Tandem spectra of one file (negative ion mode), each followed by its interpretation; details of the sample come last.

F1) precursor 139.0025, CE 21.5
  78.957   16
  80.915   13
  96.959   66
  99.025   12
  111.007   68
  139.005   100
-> Best ion formula, uncertain: C6H3O4-. The spectrum may be mixed. RT 31.8 min.

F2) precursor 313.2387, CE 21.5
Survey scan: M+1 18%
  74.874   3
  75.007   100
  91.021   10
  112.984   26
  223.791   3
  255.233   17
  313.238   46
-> C18H33O4-; most likely C18H34O4 as [M-H]-. No structure assigned. Some main peaks are unassigned, so the spectrum may be mixed. RT 31.9 min.

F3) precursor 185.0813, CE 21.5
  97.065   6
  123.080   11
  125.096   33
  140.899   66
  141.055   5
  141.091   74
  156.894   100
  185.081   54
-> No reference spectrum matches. No formula scored well. Mass differences fit CO2 to 141.091. The spectrum may be mixed. RT 33.1 min.

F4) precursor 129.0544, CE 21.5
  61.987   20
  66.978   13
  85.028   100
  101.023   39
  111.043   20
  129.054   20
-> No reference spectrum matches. No formula scored well. Mass differences fit C2H4 to 101.023. The spectrum may be mixed. RT 33.4 min.

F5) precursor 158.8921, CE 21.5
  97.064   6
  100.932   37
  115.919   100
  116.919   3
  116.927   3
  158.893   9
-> Likely inorganic or metal-containing ion. The spectrum may be mixed. RT 34.7 min.

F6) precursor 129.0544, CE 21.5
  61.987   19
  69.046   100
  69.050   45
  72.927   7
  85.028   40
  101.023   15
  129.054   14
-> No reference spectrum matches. No formula scored well. The spectrum may be mixed. RT 34.7 min.

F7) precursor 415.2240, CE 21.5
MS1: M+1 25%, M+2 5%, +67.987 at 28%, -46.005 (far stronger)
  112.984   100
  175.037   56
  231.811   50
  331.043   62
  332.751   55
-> Best ion formula, uncertain: C23H31N2O5-. Some main peaks are unassigned, so the spectrum may be mixed. RT 34.9 min.

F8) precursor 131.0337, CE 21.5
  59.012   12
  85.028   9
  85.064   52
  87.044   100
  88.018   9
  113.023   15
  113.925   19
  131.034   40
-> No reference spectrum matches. No formula scored well. Mass differences fit CO2 to 87.044. The spectrum may be mixed. RT 35.2 min.

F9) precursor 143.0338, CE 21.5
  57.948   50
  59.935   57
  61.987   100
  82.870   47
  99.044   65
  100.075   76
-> Likely inorganic or metal-containing ion. A better scan would help confirm this. The spectrum may be mixed. RT 35.8 min.

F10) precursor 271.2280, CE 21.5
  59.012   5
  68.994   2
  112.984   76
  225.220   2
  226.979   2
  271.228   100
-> Best ion formula, uncertain: C16H31O3-. A better scan would help confirm this. The spectrum may be mixed. RT 35.9 min.

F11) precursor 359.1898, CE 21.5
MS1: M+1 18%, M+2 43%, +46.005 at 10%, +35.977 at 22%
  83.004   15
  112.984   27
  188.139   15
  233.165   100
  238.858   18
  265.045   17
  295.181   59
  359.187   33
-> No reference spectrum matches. Tentative formulas, best first: C21H28ClN2O-, score 0.71. Top candidate: [M-H]- of C21H29ClN2O. Under C21H28ClN2O-: assigned ions: 295.181 C19H23N2O-, 233.165 C14H21N2O-. RT 36.0 min.

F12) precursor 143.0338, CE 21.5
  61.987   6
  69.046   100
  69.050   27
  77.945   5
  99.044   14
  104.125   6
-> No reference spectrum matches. No formula scored well. The spectrum may be mixed. RT 37.1 min.

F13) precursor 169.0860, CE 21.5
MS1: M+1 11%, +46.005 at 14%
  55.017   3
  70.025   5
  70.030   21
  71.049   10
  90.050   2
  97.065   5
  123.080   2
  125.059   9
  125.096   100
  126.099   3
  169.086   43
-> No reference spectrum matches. No formula scored well. Mass differences fit CO2 to 125.096. RT 37.2 min.

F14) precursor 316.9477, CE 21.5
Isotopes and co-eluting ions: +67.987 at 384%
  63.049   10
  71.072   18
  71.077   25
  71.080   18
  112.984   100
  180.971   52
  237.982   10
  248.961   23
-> Reads as salt cluster ion (C5HO6F6Na2-). RT 37.5 min.

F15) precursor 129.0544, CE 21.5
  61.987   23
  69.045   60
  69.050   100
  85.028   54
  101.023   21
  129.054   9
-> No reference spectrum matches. No formula scored well. The spectrum may be mixed. RT 37.7 min.

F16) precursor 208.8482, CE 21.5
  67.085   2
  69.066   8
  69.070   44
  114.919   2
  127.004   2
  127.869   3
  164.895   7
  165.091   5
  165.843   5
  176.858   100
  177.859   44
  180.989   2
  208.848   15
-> Likely inorganic or metal-containing ion. RT 38.3 min.

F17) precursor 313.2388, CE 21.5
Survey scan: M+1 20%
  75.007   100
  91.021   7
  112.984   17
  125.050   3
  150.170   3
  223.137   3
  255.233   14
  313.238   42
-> C18H33O4-; most likely C18H34O4 as [M-H]-. No structure assigned. Some main peaks are unassigned, so the spectrum may be mixed. RT 38.3 min.

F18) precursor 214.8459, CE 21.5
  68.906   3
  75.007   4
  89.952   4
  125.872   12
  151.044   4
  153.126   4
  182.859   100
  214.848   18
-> Likely inorganic or metal-containing ion. A better scan would help confirm this. The spectrum may be mixed. RT 38.3 min.

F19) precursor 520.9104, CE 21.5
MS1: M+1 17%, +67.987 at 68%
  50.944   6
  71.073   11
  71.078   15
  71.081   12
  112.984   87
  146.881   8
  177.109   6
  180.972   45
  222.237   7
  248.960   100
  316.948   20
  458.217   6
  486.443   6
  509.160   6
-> Likely inorganic or metal-containing ion. RT 38.4 min.

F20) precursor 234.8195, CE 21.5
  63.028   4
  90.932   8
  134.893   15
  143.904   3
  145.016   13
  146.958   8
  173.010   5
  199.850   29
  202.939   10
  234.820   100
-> Likely inorganic or metal-containing ion. RT 38.9 min.

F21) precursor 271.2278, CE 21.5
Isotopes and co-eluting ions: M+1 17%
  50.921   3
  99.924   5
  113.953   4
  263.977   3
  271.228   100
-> Best ion formula, uncertain: C16H31O3-. RT 38.9 min.

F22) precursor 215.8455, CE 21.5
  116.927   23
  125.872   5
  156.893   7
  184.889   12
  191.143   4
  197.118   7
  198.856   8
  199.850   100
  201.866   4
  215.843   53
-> Likely inorganic or metal-containing ion. RT 38.9 min.

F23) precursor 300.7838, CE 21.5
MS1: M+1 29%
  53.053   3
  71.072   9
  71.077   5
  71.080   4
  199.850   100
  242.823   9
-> Likely inorganic or metal-containing ion. RT 39.0 min.

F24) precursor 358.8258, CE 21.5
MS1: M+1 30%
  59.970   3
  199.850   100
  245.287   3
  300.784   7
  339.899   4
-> Likely inorganic or metal-containing ion. RT 39.1 min.

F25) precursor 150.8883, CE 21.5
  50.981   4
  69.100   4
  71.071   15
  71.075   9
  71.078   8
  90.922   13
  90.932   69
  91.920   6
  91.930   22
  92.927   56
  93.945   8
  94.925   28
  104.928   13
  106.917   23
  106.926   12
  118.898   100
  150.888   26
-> Likely inorganic or metal-containing ion. The spectrum may be mixed. RT 39.2 min.

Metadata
Organism or sample type: Solanum lycopersicum
Instrument: Thermo Q Exactive Plus Orbitrap
Sample metadata: strain: Moneymaker; method: C30 reversed phase, negative mode; treatment: control (no waterlogging); extract: isopropanol/chloroform/methanol lipid extraction; material: roots; chromatography: Reversed phase; Thermo Accucore C30 (150 x 2.1mm,2.6um)
Title: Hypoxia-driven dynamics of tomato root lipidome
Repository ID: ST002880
